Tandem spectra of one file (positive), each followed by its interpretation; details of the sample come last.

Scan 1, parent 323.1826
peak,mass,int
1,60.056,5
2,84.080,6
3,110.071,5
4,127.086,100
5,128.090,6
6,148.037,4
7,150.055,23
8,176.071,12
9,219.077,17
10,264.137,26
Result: Fragment formulas: 150.055 C8H8NO2+, 127.086 C6H11N2O+. Tentative composition C14H23N6O3+. Estimated probability 0.58. Observed at 45 s.

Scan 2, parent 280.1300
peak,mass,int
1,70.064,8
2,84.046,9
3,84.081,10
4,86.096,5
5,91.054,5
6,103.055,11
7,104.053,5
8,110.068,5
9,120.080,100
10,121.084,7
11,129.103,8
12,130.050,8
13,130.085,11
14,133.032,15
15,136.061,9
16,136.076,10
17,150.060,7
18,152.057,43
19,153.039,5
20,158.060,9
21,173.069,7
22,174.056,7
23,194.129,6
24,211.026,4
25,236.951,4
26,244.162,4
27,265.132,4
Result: [M+H]+ of C13H17N3O4; a weak lead is Phe-Asn, NC(=O)CC(NC(=O)C(N)Cc1ccccc1)C(=O)O or something close to it. A better scan would help confirm this. Estimated probability 0.63. Observed at 49 s.
Chance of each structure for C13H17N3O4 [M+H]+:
Phe-Asn, NC(=O)CC(NC(=O)C(N)Cc1ccccc1)C(=O)O, p=0.63
not listed, p=0.37

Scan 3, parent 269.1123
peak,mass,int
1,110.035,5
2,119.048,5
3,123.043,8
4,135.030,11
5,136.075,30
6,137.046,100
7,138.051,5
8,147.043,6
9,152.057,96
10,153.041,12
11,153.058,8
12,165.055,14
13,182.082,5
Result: Ranked ion formulas (unconfirmed): C12H17N2O5+ (score 0.89, explains 90%). Top candidate: [M+H]+ of C12H16N2O5. Assuming C12H17N2O5+: peaks explained: 165.055 C9H9O3+, 136.075 C8H10NO+, 135.030 C4H7O5+, 123.043 C7H7O2+. Observed at 47 s.

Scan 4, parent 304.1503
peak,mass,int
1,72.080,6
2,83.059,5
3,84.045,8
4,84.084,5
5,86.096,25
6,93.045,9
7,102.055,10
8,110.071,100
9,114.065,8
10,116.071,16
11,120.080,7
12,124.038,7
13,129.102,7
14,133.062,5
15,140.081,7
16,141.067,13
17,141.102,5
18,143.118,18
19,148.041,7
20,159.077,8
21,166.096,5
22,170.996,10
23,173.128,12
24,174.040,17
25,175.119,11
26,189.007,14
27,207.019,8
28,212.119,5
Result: C12H22N3O6+; most likely C12H21N3O6 as [M+H]+. No structure assigned. A better scan would help confirm this. Estimated probability 0.75. Observed at 47 s.
Chance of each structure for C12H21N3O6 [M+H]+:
Gly-Glu-Val, CC(C)C(NC(=O)C(CCC(=O)O)NC(=O)CN)C(=O)O, p=0.17
not listed, p=0.83

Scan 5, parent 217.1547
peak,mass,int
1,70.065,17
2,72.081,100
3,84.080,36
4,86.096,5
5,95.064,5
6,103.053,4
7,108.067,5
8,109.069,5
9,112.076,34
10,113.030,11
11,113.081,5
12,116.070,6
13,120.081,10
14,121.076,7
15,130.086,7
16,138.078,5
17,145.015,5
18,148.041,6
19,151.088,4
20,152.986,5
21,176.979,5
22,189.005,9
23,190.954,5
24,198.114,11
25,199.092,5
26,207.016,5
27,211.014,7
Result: Fragments: 130.086 C6H12NO2+, 120.081 C8H10N+, 112.076 C6H10NO+, 84.080 C5H10N+, 72.081 C4H10N+, 70.065 C4H8N+. C10H21N2O3+; most likely C10H20N2O3 as [M+H]+. No structure assigned. Class: Carboxylic acids and derivatives. Estimated probability 0.81. Observed at 46 s.
Chance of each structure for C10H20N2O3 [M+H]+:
Valylvaline, CC(C)C(N)C(=O)NC(C(=O)O)C(C)C, p=0.16
not listed, p=0.84

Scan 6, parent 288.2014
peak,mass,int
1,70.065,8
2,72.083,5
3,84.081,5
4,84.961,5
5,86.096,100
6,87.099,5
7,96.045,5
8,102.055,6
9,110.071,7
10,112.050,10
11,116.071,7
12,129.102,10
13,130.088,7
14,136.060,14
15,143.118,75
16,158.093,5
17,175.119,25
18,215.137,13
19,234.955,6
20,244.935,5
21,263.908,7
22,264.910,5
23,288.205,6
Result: Fragments with one fitting formula: 116.071 C5H10NO2+, 86.096 C5H12N+, 70.065 C4H8N+. Commonly read as 86.096 (leucine or isoleucine immonium), though other structures fit. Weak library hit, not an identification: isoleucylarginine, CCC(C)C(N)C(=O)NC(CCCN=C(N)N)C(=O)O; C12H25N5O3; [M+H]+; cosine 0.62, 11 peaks. Observed at 101 s.

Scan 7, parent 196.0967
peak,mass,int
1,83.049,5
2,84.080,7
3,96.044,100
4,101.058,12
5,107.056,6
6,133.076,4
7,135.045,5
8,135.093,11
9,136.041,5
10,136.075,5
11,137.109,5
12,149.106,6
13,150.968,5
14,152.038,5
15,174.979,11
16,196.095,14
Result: Ion formula C10H14NO3+; adduct and structure open. A better scan would help confirm this. Estimated probability 0.97. Observed at 37 s.
Chance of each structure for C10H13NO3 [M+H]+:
1-[5-(hydroxymethyl)oxolan-2-yl]pyridin-4-one, O=c1ccn(C2CCC(CO)O2)cc1, p=0.08
1-[5-(hydroxymethyl)oxolan-2-yl]pyridin-2-one, O=c1ccccn1C1CCC(CO)O1, p=0.03
not listed, p=0.89

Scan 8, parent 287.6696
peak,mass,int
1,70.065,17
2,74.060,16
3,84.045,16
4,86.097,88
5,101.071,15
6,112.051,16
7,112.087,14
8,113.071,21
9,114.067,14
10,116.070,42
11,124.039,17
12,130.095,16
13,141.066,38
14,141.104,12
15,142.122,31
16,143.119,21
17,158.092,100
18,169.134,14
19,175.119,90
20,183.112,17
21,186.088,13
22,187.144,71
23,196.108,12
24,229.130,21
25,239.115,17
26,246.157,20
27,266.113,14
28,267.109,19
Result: Fragments with one fitting formula: 86.097 C5H12N+, 74.060 C3H8NO+, 70.065 C4H8N+. Commonly read as 86.097 (leucine or isoleucine immonium), 70.065 (proline immonium), though other structures fit. Observed at 89 s.

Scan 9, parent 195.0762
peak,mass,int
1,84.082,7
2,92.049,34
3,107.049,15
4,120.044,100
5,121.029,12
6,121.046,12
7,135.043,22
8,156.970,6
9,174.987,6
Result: Losses from the precursor: C2H5NO2 to 120.044. Assigned ions: 135.043 C8H7O2+, 120.044 C7H6NO+, 107.049 C7H7O+, 92.049 C6H6N+. [M+H]+ of C9H10N2O3, probably 4-Aminohippuric acid, Nc1ccc(C(=O)NCC(=O)O)cc1. Class: Benzene and substituted derivatives. Estimated probability 0.80. Observed at 91 s.
Chance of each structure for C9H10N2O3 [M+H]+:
4-Aminohippuric acid, Nc1ccc(C(=O)NCC(=O)O)cc1, p=0.80
not listed, p=0.20

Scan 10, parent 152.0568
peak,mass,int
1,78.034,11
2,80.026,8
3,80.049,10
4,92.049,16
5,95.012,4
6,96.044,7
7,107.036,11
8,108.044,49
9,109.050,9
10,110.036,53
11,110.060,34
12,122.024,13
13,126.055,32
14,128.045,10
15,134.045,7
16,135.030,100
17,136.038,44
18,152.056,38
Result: Losses from the precursor: NH3 to 135.030, CH3NO to 107.036. Ion formula C5H6N5O+; adduct and structure open. A better scan would help confirm this. Estimated probability 0.95. Observed at 43 s.

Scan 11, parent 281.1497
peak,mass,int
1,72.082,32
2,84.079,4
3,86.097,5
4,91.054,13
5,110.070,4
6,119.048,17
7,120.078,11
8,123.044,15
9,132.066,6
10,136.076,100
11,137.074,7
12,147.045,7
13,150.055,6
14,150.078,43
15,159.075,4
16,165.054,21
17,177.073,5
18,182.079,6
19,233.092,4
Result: Assigned ions: 165.054 C9H9O3+, 136.076 C8H10NO+, 72.082 C4H10N+. C14H21N2O4+; most likely C14H20N2O4 as [M+H]+. No structure assigned. Class: Carboxylic acids and derivatives. Estimated probability 0.96. Observed at 102 s.
Chance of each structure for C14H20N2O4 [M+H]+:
Val-Tyr, CC(C)C(N)C(=O)NC(Cc1ccc(O)cc1)C(=O)O, p=0.30
CCCC(N)C(=O)NC(Cc1ccc(O)cc1)C(=O)O, p=0.04
not listed, p=0.66

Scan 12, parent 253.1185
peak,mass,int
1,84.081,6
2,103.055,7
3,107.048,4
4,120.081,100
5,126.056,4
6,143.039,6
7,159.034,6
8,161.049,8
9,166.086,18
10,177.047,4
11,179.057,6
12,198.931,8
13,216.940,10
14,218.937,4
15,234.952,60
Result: Fragment formulas: 166.086 C9H12NO2+, 120.081 C8H10N+, 103.055 C8H7+, 84.081 C5H10N+. C12H17N2O4+; most likely C12H16N2O4 as [M+H]+. No structure assigned. Estimated probability 0.71. Observed at 119 s.
Chance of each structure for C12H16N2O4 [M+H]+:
Ser-phe, NC(CO)C(=O)NC(Cc1ccccc1)C(=O)O, p=0.10
H-Phe-Ser-OH, NC(Cc1ccccc1)C(=O)NC(CO)C(=O)O, p=0.04
not listed, p=0.86

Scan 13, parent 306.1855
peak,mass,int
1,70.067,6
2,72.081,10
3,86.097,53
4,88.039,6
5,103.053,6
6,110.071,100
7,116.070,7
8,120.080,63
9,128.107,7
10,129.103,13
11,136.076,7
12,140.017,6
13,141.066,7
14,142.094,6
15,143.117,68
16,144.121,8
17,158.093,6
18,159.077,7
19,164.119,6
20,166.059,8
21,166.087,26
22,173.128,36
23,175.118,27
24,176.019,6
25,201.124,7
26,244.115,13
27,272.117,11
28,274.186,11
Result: Fragments with one fitting formula: 129.103 C6H13N2O+, 120.080 C8H10N+, 86.097 C5H12N+. Commonly read as 120.080 (phenylalanine immonium), 86.097 (leucine or isoleucine immonium), though other structures fit. Observed at 56 s.

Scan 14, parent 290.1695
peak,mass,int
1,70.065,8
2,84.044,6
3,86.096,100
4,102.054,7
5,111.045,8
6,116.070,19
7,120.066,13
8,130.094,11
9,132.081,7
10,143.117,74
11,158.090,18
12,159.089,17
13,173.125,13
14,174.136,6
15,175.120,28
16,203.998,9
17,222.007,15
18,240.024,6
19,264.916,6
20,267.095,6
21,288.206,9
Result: Fragments: 143.117 C7H15N2O+, 120.066 C4H10NO3+, 116.070 C5H10NO2+, 86.096 C5H12N+. Tentative composition C12H24N3O5+. Estimated probability 0.52. Observed at 94 s.
Chance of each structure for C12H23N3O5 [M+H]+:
Gly-Ile-Thr, CCC(C)C(NC(=O)CN)C(=O)NC(C(=O)O)C(C)O, p=0.39
not listed, p=0.61

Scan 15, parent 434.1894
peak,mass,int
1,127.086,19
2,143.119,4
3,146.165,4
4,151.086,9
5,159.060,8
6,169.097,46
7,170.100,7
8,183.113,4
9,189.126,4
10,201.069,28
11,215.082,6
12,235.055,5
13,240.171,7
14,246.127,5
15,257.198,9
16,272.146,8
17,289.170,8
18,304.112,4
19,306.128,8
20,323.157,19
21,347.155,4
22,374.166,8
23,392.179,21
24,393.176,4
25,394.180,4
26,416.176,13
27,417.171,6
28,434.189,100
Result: Losses from the precursor: H2O to 416.176, C2H2O to 392.179, C2H4O2 to 374.166. Assigned ions: 392.179 C15H30N5O3S2+, 323.157 C12H27N4O2S2+, 169.097 C8H13N2O2+, 127.086 C6H11N2O+. C17H32N5O4S2+; most likely C17H31N5O4S2 as [M+H]+. No structure assigned. Estimated probability 0.83. Observed at 69 s.

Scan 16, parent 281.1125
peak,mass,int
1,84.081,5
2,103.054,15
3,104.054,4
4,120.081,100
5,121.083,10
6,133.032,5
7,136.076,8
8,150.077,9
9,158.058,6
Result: Peaks explained: 150.077 C5H12NO4+, 120.081 C8H10N+, 103.054 C8H7+. C13H17N2O5+; most likely C13H16N2O5 as [M+H]+. No structure assigned. Class: Carboxylic acids and derivatives. Estimated probability 0.71. Observed at 58 s.
Chance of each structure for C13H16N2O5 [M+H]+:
H-phe-asp-oh, NC(Cc1ccccc1)C(=O)NC(CC(=O)O)C(=O)O, p=0.46
not listed, p=0.54

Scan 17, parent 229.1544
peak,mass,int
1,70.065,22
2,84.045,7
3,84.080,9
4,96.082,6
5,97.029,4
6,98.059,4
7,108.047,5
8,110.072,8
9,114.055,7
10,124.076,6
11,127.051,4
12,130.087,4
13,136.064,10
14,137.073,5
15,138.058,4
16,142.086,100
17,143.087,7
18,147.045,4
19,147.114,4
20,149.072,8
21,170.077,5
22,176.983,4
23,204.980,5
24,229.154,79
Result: Fragments: 142.086 C7H12NO2+, 114.055 C5H8NO2+, 84.080 C5H10N+, 70.065 C4H8N+. Tentatively Tmap, CC(C(=O)N1CCCC1C(=O)[O-])[N+](C)(C)C (C11H21N2O3, [M]+). Estimated probability 0.56. Observed at 41 s.
Chance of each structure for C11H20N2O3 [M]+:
Tmap, CC(C(=O)N1CCCC1C(=O)[O-])[N+](C)(C)C, p=0.56
not listed, p=0.44

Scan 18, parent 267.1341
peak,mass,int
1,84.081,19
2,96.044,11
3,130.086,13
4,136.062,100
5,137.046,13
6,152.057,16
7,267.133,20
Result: Tentative composition C13H19N2O4+. A better scan would help confirm this. Estimated probability 0.81. Observed at 38 s.

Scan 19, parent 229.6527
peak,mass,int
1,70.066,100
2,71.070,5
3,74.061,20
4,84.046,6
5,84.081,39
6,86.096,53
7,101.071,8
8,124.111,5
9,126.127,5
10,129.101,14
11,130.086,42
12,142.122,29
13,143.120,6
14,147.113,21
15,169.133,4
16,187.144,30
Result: No confident match or formula. Observed at 113 s.

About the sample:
Sample origin: Mus musculus
Mass spectrometer: maXis
Preparation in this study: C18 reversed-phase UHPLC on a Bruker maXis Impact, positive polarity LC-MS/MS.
Study design: Mouse samples analysed by C18 reversed-phase LC-MS/MS in 96-well plate format as part of a SEED project.
Run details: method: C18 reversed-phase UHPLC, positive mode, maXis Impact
Data set: SEED - select analysis files
